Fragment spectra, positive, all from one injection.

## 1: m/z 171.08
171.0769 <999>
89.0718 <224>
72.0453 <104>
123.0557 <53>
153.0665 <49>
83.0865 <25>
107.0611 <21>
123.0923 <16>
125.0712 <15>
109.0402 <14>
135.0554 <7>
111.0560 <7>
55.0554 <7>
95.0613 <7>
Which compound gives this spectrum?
Fragments with one fitting formula: 83.0865 C6H11+. Formula: undetermined. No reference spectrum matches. It comes off at 313 s.

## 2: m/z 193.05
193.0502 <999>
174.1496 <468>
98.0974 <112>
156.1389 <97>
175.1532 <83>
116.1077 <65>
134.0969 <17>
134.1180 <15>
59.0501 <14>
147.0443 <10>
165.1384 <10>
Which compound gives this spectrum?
Formula: undetermined. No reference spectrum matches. It comes off at 320 s.

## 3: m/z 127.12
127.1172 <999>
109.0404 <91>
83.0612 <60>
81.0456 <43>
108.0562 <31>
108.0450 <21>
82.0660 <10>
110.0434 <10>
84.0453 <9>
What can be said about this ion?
Formula: undetermined. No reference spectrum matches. It comes off at 314 s.

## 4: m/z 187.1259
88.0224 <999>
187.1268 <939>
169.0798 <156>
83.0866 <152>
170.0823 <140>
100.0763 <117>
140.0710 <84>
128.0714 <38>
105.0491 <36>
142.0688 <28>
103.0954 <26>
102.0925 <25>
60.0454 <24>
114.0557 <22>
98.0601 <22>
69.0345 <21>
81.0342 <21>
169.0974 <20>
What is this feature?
Fragments with one fitting formula: 83.0866 C6H11+. Formula: undetermined. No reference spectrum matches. It comes off at 310 s.

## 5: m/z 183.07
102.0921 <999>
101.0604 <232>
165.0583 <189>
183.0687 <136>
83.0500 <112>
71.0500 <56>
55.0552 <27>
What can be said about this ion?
Formula: undetermined. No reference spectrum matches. It comes off at 304 s.

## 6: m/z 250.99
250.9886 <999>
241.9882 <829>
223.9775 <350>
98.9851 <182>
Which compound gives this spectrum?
Reads as inorganic or metal-containing ion. (p = 0.80). It comes off at 320 s.

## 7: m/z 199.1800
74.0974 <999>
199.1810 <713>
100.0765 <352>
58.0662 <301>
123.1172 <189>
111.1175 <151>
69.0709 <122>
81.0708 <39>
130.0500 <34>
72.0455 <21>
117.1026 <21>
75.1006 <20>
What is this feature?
Fragments with one fitting formula: 123.1172 C9H15+, 111.1175 C8H15+, 100.0765 C5H10NO+, 74.0974 C4H12N+, 69.0709 C5H9+. Formula: undetermined. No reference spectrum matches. It comes off at 313 s.

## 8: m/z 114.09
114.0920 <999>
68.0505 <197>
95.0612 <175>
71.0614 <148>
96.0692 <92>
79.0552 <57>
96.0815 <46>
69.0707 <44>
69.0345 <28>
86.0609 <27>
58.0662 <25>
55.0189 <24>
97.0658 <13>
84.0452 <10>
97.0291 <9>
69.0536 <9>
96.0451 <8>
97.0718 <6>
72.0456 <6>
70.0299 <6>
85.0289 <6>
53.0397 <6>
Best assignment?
Fragments with one fitting formula: 71.0614 C3H7N2+, 68.0505 C4H6N+. Formula: undetermined. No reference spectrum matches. It comes off at 317 s.

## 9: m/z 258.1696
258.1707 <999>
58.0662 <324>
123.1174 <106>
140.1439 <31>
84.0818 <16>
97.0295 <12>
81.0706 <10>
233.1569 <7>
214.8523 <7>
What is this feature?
Fragments with one fitting formula: 140.1439 C9H18N+, 123.1174 C9H15+. Formula: undetermined. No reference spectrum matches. It comes off at 316 s.

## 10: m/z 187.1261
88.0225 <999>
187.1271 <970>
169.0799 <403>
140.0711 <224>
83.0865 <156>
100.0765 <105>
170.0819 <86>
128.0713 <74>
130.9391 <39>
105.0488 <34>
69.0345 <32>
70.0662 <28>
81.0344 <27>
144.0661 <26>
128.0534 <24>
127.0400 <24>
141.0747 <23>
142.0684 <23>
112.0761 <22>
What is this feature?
Fragments with one fitting formula: 83.0865 C6H11+. Formula: undetermined. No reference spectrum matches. It comes off at 320 s.

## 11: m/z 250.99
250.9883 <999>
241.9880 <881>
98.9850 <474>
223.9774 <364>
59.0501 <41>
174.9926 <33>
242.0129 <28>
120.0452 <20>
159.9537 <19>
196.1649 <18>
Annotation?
Reads as inorganic or metal-containing ion. (p = 0.80). It comes off at 309 s.

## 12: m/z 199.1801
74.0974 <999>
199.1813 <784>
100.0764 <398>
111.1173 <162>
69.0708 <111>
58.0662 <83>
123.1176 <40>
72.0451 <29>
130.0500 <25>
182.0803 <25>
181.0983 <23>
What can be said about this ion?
Fragments with one fitting formula: 111.1173 C8H15+, 100.0764 C5H10NO+, 74.0974 C4H12N+, 69.0708 C5H9+. Formula: undetermined. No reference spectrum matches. It comes off at 324 s.

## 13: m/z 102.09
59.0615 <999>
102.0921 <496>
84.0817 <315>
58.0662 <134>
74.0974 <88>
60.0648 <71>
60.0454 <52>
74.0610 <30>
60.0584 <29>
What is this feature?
Formula: undetermined. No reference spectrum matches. It comes off at 318 s.

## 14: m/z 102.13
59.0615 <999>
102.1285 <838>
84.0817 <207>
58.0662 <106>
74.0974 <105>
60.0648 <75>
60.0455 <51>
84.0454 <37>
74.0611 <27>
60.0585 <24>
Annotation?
Fragments with one fitting formula: 74.0974 C4H12N+. Formula: undetermined. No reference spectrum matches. It comes off at 325 s.

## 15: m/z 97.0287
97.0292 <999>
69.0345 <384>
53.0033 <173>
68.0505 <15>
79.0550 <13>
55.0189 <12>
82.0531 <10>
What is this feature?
Fragments with one fitting formula: 69.0345 C4H5O+. Formula: undetermined. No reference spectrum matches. It comes off at 323 s.

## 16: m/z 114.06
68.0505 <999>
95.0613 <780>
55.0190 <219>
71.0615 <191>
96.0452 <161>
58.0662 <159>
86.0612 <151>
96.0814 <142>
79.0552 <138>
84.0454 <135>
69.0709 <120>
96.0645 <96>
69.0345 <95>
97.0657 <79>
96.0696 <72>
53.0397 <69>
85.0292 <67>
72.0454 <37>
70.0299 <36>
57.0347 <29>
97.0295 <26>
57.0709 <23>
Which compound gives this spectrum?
Formula: undetermined. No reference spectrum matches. It comes off at 321 s.

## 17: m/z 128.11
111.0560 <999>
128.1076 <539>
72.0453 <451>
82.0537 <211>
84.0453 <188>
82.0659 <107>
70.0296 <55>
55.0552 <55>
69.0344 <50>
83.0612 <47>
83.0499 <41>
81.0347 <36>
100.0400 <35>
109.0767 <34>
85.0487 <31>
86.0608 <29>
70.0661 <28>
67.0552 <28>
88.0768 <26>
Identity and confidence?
Formula: undetermined. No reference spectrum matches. It comes off at 326 s.

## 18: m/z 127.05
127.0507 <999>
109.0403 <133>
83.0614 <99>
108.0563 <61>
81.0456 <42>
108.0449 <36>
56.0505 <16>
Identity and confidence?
Fragments with one fitting formula: 109.0403 C5H5N2O+, 83.0614 C4H7N2+, 81.0456 C4H5N2+, 56.0505 C3H6N+. Formula: undetermined. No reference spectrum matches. It comes off at 316 s.

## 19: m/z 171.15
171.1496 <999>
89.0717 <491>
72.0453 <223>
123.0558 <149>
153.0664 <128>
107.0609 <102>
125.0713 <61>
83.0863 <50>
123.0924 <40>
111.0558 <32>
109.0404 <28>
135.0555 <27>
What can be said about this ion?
Fragments with one fitting formula: 89.0717 C3H9N2O+, 83.0863 C6H11+, 72.0453 C3H6NO+. Formula: undetermined. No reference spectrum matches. It comes off at 312 s.

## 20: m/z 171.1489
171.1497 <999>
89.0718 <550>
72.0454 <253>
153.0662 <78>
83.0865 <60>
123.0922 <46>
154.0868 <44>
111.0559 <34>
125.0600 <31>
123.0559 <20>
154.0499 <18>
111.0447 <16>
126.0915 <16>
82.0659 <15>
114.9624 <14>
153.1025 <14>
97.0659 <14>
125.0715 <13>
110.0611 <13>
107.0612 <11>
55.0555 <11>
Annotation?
Fragments with one fitting formula: 89.0718 C3H9N2O+, 83.0865 C6H11+, 72.0454 C3H6NO+. Formula: undetermined. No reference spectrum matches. It comes off at 323 s.

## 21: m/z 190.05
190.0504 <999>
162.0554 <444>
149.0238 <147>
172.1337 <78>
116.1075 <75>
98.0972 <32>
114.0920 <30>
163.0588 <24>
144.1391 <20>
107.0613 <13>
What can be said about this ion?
Formula: undetermined. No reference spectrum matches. It comes off at 305 s.

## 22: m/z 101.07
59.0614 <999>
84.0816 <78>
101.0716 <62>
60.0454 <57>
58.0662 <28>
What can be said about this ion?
Fragments with one fitting formula: 60.0454 C2H6NO+. Formula: undetermined. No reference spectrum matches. It comes off at 306 s.

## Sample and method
Source: Burkholderia_sp
Acquired on: Q Exactive
Preparation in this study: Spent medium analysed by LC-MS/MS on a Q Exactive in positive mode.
Sample metadata: strain: URHA0054; method: Q Exactive, positive mode, LC-MS/MS; treatment: bacterial isolate incubation in plant exudates; material: spent medium
Study: Avena isolates exudates uptake
